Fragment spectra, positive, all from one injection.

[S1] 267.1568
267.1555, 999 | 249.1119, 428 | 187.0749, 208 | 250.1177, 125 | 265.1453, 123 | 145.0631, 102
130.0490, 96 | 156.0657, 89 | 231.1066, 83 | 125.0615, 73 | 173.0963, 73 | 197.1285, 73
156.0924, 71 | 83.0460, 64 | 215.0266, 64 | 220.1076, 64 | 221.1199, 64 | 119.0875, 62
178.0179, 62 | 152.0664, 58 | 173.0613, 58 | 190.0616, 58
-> No confident formula. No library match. Observed at 2.3 min.

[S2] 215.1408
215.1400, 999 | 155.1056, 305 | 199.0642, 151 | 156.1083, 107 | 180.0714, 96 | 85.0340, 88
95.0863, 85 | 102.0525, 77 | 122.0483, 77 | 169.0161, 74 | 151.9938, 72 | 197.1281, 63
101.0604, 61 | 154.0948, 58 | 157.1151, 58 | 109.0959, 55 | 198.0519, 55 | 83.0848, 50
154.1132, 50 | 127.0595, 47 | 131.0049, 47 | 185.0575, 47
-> By mass alone: 101.0604 C5H9O2+, 95.0863 C7H11+, 83.0848 C6H11+. No confident formula. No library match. Observed at 2.3 min.

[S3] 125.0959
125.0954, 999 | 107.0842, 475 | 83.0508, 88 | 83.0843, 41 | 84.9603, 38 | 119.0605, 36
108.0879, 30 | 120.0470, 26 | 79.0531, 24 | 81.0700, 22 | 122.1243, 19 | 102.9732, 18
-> Ion formula C8H13O+; adduct and structure open. A better scan would help confirm this. Observed at 2.4 min.

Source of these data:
Organism or sample type: Homo sapiens
MS platform: maXis
Sample metadata: material: feces
Project: Danone fermentation study
Keywords: fecal, fermentation, fermented foods
MassIVE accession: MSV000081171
